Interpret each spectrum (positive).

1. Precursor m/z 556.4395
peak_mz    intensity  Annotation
556.4373   39         precursor
543.3856   10
541.4138   4
540.4155   22
539.4109   100        C28H59O9+ (NH3 lost)
495.3868   6          C26H55O8+ (C2H7NO lost)
451.3535   7
407.3393   3
403.2268   5
372.2272   5
371.2257   31         C16H35O9+
327.1962   7          C14H31O8+
309.1876   2
305.2439   2
302.2708   4
301.2696   19         C18H37O3+
283.1750   3
257.2483   3
133.0845   12         C6H13O3+
117.0910   3
Annotation: [M+NH4]+ of C28H58O9; a weak lead is Octaethylene glycol monododecyl ether, CCCCCCCCCCCCOCCOCCOCCOCCOCCOCCOCCOCCO or something close to it. Confidence 0.68. It comes off at 1627 s.
Candidates for C28H58O9 [M+NH4]+, with the chance of each: 68% Octaethylene glycol monododecyl ether, CCCCCCCCCCCCOCCOCCOCCOCCOCCOCCOCCOCCO; 32% not listed

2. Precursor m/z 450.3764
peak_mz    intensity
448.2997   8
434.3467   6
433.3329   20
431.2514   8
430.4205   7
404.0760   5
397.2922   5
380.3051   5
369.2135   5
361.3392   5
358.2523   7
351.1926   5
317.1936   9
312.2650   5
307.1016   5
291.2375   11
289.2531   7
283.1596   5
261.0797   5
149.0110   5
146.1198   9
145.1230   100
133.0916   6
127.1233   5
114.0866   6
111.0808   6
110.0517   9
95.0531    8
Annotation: Small ions: 127.1233 C7H15N2+. Candidate ion formulas, none certain: C24H52NO6+ (score 0.09, explains 36%). It comes off at 1619 s.

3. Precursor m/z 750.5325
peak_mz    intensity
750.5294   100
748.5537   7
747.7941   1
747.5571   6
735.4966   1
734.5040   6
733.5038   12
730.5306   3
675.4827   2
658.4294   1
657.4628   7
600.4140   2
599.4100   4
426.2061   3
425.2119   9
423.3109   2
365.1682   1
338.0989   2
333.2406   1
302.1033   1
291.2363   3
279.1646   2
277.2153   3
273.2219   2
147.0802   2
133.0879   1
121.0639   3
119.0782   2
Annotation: Losses from the precursor: NH3 to 733.5038. It comes off at 1628 s.

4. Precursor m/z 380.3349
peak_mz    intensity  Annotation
365.3159   3
364.3094   26
363.3074   100        C20H43O5+ (NH3 lost)
319.2875   3
195.1227   3
133.0840   25
111.1155   3
107.0707   4
89.0541    3
Annotation: Likely 3,6,9,12-Tetraoxatetracosan-1-ol, CCCCCCCCCCCCOCCOCCOCCOCCO or a close isomer (C20H42O5, [M+NH4]+). Confidence 0.85. It comes off at 1650 s.
Candidates for C20H42O5 [M+NH4]+, with the chance of each: 85% 3,6,9,12-Tetraoxatetracosan-1-ol, CCCCCCCCCCCCOCCOCCOCCOCCO; 15% not listed

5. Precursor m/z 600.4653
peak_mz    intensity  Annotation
600.4635   76         precursor
587.4126   45
585.4454   7
584.4424   32
583.4364   100        C30H63O10+ (NH3 lost)
539.4109   7          C28H59O9+ (C2H7NO lost)
495.3889   6          C26H55O8+
451.3553   3
447.2596   16
416.2595   4
415.2521   27         C18H39O10+
371.2263   3
353.2186   4
349.2698   4
327.2001   3
310.1871   2
309.1885   6          C14H29O7+
305.2431   10         C20H33O2+
302.2736   3
301.2676   18
291.2278   3
265.1606   4
261.2223   3
257.2446   3
133.0855   16         C6H13O3+
119.0809   2
117.0928   5
89.0537    2
Annotation: Likely Polidocanol, CCCCCCCCCCCCOCCOCCOCCOCCOCCOCCOCCOCCOCCO or a close isomer (C30H62O10, [M+NH4]+). Likely class: Organooxygen compounds. Confidence 0.72. It comes off at 1618 s.
Candidates for C30H62O10 [M+NH4]+, with the chance of each: 72% Polidocanol, CCCCCCCCCCCCOCCOCCOCCOCCOCCOCCOCCOCCOCCO; 28% not listed

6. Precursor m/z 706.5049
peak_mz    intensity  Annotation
706.5006   100
704.4938   3
703.5228   1
691.4946   2
690.4807   7
689.4780   16         C37H69O11+ (NH3 lost)
672.4612   1          C36H66NO10+ (CH6O lost)
671.4681   2          C37H67O10+ (H2O + NH3 lost)
615.4294   1
614.4313   3
613.4241   11         C34H61O9+ (C3H11NO2 lost)
573.3887   4
565.5104   5          C36H69O4+
556.3928   1
555.3830   5
487.2810   2
349.2753   1
335.2566   4          C21H35O3+
317.2420   1
299.1815   1
292.2356   2
291.2309   5          C19H31O2+
277.2262   2
135.0833   1
131.0676   2
121.0598   3
107.0819   2
105.0653   1
Annotation: Best ion formula, uncertain: C37H72NO11+. Confidence 0.61. It comes off at 1646 s.

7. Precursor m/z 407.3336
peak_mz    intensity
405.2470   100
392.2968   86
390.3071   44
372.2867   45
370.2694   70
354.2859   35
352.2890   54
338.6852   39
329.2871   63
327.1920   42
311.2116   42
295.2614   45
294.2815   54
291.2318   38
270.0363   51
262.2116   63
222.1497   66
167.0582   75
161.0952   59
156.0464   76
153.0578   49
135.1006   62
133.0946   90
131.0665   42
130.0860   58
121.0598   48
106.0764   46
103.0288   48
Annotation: Best ion formula, uncertain: C22H47O6+. Another ion of the same compound would help confirm this. Some main peaks are unassigned, so the spectrum may be mixed. It comes off at 1642 s.

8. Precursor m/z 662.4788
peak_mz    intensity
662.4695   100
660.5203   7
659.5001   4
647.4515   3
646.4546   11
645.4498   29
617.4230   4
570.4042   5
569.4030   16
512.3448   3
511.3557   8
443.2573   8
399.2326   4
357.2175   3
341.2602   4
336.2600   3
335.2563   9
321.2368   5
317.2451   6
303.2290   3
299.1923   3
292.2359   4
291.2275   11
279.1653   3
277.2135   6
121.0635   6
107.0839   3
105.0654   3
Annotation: Losses from the precursor: NH3 to 645.4498, C2H7N to 617.4230. Candidate ion formulas, none certain: C37H64N3O7+ (score 0.08, explains 91%). It comes off at 1649 s.

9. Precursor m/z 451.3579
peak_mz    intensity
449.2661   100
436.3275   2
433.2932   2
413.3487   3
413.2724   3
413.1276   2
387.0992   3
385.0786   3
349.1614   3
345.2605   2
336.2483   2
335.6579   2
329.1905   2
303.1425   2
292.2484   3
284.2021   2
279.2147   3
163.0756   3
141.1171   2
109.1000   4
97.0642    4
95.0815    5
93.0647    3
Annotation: Best ion formula, uncertain: C24H51O7+. Another ion of the same compound would help confirm this. Some main peaks are unassigned, so the spectrum may be mixed. It comes off at 1640 s.

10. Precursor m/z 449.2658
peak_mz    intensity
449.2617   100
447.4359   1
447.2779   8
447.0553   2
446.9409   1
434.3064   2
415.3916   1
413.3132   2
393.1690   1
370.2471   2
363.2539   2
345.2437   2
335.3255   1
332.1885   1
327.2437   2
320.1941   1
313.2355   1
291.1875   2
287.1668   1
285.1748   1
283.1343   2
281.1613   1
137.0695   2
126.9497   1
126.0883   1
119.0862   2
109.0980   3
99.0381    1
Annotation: Best ion formula, uncertain: C24H42KO5+. Another ion of the same compound would help confirm this. It comes off at 1638 s.

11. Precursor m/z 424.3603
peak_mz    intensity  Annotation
409.3508   3
408.3347   12
407.3322   100        C22H47O6+ (NH3 lost)
364.3136   3
363.3033   7
319.2708   3
301.2704   5
133.0855   20
117.0862   2
111.1124   3
Annotation: [M+NH4]+ of C22H46O6; a weak lead is Laureth-5, CCCCCCCCCCCCOCCOCCOCCOCCOCCO or something close to it. Likely class: Organooxygen compounds. Confidence 0.66. It comes off at 1642 s.
Candidates for C22H46O6 [M+NH4]+, with the chance of each: 66% Laureth-5, CCCCCCCCCCCCOCCOCCOCCOCCOCCO; 4% CC(C)CCCCCCCCCOCCOCCOCCOCCOCCO; 3% CCCCCC(C)CCCCCOCCOCCOCCOCCOCCO; 3% CCCCCCC(C)CCCCOCCOCCOCCOCCOCCO; 24% not listed

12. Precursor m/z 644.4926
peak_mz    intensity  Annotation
644.4896   100        precursor
631.4363   29
629.4648   8
628.4655   26
627.4633   67         C32H67O11+ (NH3 lost)
583.4283   2
539.4026   2
491.2802   5
460.2838   3
459.2769   14         C20H43O11+
415.2483   2
397.2388   2
353.2183   4
349.2732   3          C22H37O3+
345.2919   2
327.1986   3          C14H31O8+
309.1862   2
305.2470   5          C20H33O2+
302.2728   3
301.2707   12         C18H37O3+
283.1728   2
257.2457   3
133.0851   9          C6H13O3+
121.0634   3          C8H9O+
Annotation: Best ion formula, uncertain: C32H70NO11+. Confidence 0.78. It comes off at 1612 s.

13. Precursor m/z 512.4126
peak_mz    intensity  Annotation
499.3579   17
497.3960   7
496.3906   20
495.3856   100        C26H55O8+ (NH3 lost)
451.3624   5          C24H51O7+ (C2H7NO lost)
407.3382   6
373.2131   3
363.3138   4
359.2041   13
355.2030   6
345.2873   3
335.2565   9
328.2048   6
327.2020   50         C14H31O8+
315.1762   2
305.2442   7
302.2722   3
301.2693   18
291.2284   15
283.1760   8          C12H27O7+
271.1579   3
261.2249   3
134.0905   3
133.0837   20         C6H13O3+
119.0427   5
117.0836   3
113.1307   3
111.1120   4
Annotation: [M+NH4]+ of C26H54O8; a weak lead is Dodecylheptaglycol, CCCCCCCCCCCCOCCOCCOCCOCCOCCOCCOCCO or something close to it. Confidence 0.56. It comes off at 1630 s.
Candidates for C26H54O8 [M+NH4]+, with the chance of each: 56% Dodecylheptaglycol, CCCCCCCCCCCCOCCOCCOCCOCCOCCOCCOCCO; 44% not listed

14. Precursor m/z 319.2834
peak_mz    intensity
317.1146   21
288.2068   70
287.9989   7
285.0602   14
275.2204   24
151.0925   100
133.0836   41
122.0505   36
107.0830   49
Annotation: Best ion formula, uncertain: C18H39O4+. Another ion of the same compound would help confirm this. Some main peaks are unassigned, so the spectrum may be mixed. It comes off at 1651 s.

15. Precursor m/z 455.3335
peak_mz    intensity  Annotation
453.2911   14
441.3152   20         C25H45O6+ (CH2 lost)
440.3161   6
438.4109   8
436.4756   7
429.4554   5
391.3161   7          C25H43O3+ (CH2O2 + H2O lost)
374.2978   8
316.1761   6
315.2784   9
315.1769   21         C16H27O6+
311.2475   10
305.2303   7          C16H33O5+
303.2522   6          C17H35O4+
292.2326   20
291.2279   100        C19H31O2+
273.2191   11
133.0811   6
121.0668   17
119.0827   5
117.0649   5
113.1102   6
108.1118   5
106.0679   6
105.0685   10         C8H9+
103.0427   11
96.0786    10
91.0512    11
Annotation: Best ion formula, uncertain: C26H47O6+. Another ion of the same compound would help confirm this. Confidence 0.69. It comes off at 1628 s.

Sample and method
Species: Bacteria (unidentified marine isolate)
Acquired on: micrOTOF-Q II
Study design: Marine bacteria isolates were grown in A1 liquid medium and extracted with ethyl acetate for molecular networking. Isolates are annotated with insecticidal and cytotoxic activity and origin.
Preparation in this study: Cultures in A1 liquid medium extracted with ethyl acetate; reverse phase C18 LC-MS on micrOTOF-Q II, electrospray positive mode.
Extract: ethyl acetate
Insecticidal activity class: C
Medium: A1 liquid medium
Method: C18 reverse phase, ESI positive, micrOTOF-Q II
Material: bacterial culture extract
Project: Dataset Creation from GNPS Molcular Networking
